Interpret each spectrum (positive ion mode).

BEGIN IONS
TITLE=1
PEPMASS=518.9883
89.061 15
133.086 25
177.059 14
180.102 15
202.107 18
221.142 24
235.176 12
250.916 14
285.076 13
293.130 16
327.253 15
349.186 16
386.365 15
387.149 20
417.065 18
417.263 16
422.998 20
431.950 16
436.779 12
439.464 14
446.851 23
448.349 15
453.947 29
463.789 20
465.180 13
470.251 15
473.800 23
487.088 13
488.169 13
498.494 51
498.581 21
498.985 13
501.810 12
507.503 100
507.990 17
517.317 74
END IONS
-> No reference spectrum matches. Formula: undetermined. Mass differences fit HF to 498.985. By mass alone: 89.061 C4H9O2+. tR 5.0 min.

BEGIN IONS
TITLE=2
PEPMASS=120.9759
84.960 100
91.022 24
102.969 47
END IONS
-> Likely inorganic or metal-containing ion. A better scan would help confirm this. (p = 0.78). tR 5.0 min.

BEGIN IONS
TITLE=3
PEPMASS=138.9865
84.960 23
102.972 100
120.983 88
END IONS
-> Likely inorganic or metal-containing ion. A better scan would help confirm this. (p = 0.78). tR 5.0 min.

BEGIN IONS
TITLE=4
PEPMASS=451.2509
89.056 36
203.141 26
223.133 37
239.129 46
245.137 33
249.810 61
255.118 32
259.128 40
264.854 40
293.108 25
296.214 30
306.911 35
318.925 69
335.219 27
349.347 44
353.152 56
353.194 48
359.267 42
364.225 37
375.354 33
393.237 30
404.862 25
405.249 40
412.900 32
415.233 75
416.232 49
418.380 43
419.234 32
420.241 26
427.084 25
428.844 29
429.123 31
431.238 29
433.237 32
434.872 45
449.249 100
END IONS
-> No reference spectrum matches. Formula: undetermined. Mass differences fit H2O to 433.237, 2 H2O to 415.233, CH2O2 to 405.249. tR 4.3 min.

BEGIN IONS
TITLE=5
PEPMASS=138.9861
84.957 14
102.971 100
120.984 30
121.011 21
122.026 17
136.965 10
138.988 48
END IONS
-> Likely inorganic or metal-containing ion. (p = 0.80). tR 4.8 min.

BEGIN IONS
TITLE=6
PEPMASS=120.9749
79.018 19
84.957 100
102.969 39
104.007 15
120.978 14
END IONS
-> Likely inorganic or metal-containing ion. A better scan would help confirm this. (p = 0.77). tR 5.0 min.

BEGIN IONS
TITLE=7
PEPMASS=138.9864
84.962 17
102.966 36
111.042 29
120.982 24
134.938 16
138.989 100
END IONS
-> Likely inorganic or metal-containing ion. A better scan would help confirm this. (p = 0.71). tR 5.9 min.

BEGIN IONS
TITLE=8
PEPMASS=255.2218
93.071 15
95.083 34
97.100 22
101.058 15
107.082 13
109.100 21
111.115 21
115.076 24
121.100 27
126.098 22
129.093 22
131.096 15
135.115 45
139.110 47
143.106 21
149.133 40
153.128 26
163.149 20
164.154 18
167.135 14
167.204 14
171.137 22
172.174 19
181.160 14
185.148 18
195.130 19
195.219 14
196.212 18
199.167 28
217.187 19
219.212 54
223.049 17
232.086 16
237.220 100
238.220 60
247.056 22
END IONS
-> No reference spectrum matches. Formula: undetermined. tR 7.2 min.

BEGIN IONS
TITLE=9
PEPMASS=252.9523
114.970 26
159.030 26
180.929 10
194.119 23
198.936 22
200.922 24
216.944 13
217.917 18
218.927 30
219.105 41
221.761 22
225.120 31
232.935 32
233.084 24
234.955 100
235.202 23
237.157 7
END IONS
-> Likely inorganic or metal-containing ion. A better scan would help confirm this. (p = 0.78). tR 4.2 min.

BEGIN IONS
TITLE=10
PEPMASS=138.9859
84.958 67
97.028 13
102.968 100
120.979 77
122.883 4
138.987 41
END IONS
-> Likely inorganic or metal-containing ion. A better scan would help confirm this. (p = 0.61). tR 4.2 min.

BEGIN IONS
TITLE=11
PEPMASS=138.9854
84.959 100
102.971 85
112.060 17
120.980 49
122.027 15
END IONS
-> Likely inorganic or metal-containing ion. A better scan would help confirm this. (p = 0.77). tR 4.1 min.

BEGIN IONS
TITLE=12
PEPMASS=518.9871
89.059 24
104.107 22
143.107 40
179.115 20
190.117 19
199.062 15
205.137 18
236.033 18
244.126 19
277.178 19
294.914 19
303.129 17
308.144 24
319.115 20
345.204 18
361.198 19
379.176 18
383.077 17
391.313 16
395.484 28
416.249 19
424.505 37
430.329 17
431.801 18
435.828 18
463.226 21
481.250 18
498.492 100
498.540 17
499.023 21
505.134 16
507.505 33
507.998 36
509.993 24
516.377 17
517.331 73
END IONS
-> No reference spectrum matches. Formula: undetermined. By mass alone: 104.107 C5H14NO+, 89.059 C4H9O2+. Often a marker: 104.107 (choline), 89.059 (polyethylene glycol unit); isomers are possible. tR 6.0 min.

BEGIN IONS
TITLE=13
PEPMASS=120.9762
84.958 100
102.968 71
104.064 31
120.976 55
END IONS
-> Likely inorganic or metal-containing ion. A better scan would help confirm this. (p = 0.78). tR 4.2 min.

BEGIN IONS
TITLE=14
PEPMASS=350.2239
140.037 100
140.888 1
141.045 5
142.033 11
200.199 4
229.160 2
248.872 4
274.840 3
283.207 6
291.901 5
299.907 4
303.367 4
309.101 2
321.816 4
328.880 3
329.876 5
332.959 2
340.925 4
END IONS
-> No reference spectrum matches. Candidate ion formulas, none certain: C22H28N3O+ 0.24. tR 5.6 min.

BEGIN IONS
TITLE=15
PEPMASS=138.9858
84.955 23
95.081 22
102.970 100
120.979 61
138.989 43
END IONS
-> Likely inorganic or metal-containing ion. A better scan would help confirm this. (p = 0.68). tR 5.9 min.

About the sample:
Species: Homo sapiens
Instrument: maXis
Sample: extract: ethanol-water 1:1; method: C18 reverse phase, ESI positive, maXis; material: facial skin swab; clinical group: healthy
Study: Shiseido skin samples
